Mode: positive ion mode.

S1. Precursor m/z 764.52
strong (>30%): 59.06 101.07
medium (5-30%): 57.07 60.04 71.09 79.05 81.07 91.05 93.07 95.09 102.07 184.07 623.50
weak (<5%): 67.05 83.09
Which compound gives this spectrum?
Best ion formula, uncertain: C43H75NO8P+. Retention 18.8 min.

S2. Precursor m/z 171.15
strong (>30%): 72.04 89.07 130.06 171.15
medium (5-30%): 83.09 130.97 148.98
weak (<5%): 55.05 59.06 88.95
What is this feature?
[M+H]+ of C9H18N2O, probably 3-Cyclohexyl-1,1-dimethylurea, CN(C)C(=O)NC1CCCCC1. Retention 18.9 min.
Ranked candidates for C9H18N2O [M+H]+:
3-Cyclohexyl-1,1-dimethylurea, CN(C)C(=O)NC1CCCCC1 (0.74)
not listed (0.26)

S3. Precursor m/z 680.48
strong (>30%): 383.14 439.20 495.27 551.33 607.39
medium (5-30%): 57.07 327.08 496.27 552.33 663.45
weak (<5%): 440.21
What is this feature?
[M+NH4]+ of C42H63O4P, probably Tris(2,4-di-tert-butylphenyl)phosphate, CC(C)(C)c1ccc(OP(=O)(Oc2ccc(C(C)(C)C)cc2C(C)(C)C)Oc2ccc(C(C)(C)C)cc2C(C)(C)C)c(C(C)(C)C)c1. Likely class: Organic phosphoric acids and derivatives. Retention 19.1 min.
Ranked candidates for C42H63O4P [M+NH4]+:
Tris(2,4-di-tert-butylphenyl)phosphate, CC(C)(C)c1ccc(OP(=O)(Oc2ccc(C(C)(C)C)cc2C(C)(C)C)Oc2ccc(C(C)(C)C)cc2C(C)(C)C)c(C(C)(C)C)c1 (0.86)
not listed (0.14)

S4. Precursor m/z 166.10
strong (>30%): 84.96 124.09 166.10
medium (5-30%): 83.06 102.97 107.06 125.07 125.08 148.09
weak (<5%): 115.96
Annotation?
C8H12N3O+; most likely C8H11N3O as [M+H]+. No structure assigned. Retention 19.0 min.
Ranked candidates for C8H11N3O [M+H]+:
N-(2,4-diaminophenyl)acetamide, CC(=O)Nc1ccc(N)cc1N (0.08)
CC(=O)Nc1cnc(C)nc1C (in silico) (0.05)
N-(2,5-dimethylpyrimidin-4-yl)acetamide, CC(=O)Nc1nc(C)ncc1C (in silico) (0.03)
not listed (0.84)

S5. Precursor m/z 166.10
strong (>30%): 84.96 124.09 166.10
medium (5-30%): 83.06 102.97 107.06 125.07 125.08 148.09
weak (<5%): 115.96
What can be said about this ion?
C8H12N3O+; most likely C8H11N3O as [M+H]+. No structure assigned. Retention 18.8 min.
Ranked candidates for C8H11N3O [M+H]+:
N-(2,4-diaminophenyl)acetamide, CC(=O)Nc1ccc(N)cc1N (0.08)
CC(=O)Nc1cnc(C)nc1C (in silico) (0.05)
N-(2,5-dimethylpyrimidin-4-yl)acetamide, CC(=O)Nc1nc(C)ncc1C (in silico) (0.03)
not listed (0.84)

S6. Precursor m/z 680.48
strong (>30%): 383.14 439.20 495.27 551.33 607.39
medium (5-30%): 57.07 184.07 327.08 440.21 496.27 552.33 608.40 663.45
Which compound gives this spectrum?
[M+NH4]+ of C42H63O4P, probably Tris(2,4-di-tert-butylphenyl)phosphate, CC(C)(C)c1ccc(OP(=O)(Oc2ccc(C(C)(C)C)cc2C(C)(C)C)Oc2ccc(C(C)(C)C)cc2C(C)(C)C)c(C(C)(C)C)c1. Likely class: Organic phosphoric acids and derivatives. Retention 18.8 min.
Ranked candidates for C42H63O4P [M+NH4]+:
Tris(2,4-di-tert-butylphenyl)phosphate, CC(C)(C)c1ccc(OP(=O)(Oc2ccc(C(C)(C)C)cc2C(C)(C)C)Oc2ccc(C(C)(C)C)cc2C(C)(C)C)c(C(C)(C)C)c1 (0.86)
not listed (0.14)

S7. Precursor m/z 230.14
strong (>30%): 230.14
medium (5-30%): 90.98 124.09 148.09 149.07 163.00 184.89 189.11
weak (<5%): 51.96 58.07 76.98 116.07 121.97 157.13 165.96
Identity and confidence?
Best ion formula, uncertain: C12H16N5+. A better scan would help confirm this. Retention 19.0 min.

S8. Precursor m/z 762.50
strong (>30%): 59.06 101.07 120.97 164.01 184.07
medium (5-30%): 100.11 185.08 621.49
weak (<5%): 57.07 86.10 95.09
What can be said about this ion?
Ion formula C41H74NNaO8P+; adduct and structure open. Retention 19.1 min.

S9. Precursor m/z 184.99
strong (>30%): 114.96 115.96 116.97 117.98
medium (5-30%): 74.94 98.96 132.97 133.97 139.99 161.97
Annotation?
Reads as inorganic or metal-containing ion. Retention 19.0 min.

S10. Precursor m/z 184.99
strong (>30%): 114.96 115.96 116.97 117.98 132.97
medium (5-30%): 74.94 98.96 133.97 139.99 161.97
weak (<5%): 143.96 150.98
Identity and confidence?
Reads as inorganic or metal-containing ion. Retention 18.8 min.

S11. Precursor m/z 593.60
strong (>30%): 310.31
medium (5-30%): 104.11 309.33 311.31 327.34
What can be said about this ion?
[M+H]+ of C38H76N2O2; probably CCCCCCCCCCCCCCCCCC(=O)NCCNC(=O)CCCCCCCCCCCCCCCCC or a near isomer. Likely class: Fatty Acyls. Retention 19.1 min.
Ranked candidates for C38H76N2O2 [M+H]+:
CCCCCCCCCCCCCCCCCC(=O)NCCNC(=O)CCCCCCCCCCCCCCCCC (0.75)
not listed (0.25)

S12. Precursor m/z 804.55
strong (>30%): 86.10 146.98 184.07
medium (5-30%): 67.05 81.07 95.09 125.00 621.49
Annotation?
Best ion formula, uncertain: C44H80NNaO8P+. Likely class: Glycerophospholipids. Retention 19.0 min.

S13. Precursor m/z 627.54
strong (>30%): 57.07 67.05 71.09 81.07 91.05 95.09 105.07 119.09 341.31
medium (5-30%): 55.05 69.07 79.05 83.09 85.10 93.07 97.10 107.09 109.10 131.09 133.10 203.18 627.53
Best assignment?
Best ion formula, uncertain: C41H71O4+. Retention 19.0 min.

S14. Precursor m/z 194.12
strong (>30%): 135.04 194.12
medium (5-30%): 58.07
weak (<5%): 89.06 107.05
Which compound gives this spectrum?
Tentatively (4-carboxyphenyl)methyl-trimethylazanium, C[N+](C)(C)Cc1ccc(C(=O)O)cc1 (C11H16NO2, [M]+). Retention 19.1 min.
Ranked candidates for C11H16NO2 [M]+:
(4-carboxyphenyl)methyl-trimethylazanium, C[N+](C)(C)Cc1ccc(C(=O)O)cc1 (0.58)
(3-carboxyphenyl)methyl-trimethylazanium, C[N+](C)(C)Cc1cccc(C(=O)O)c1 (0.06)
not listed (0.36)

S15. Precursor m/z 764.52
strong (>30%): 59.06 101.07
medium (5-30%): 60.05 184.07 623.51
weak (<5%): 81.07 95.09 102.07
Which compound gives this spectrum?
Best ion formula, uncertain: C43H75NO8P+. A better scan would help confirm this. Retention 19.0 min.

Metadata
Mass spectrometer: Q-Exactive plus
Run type: blank
Data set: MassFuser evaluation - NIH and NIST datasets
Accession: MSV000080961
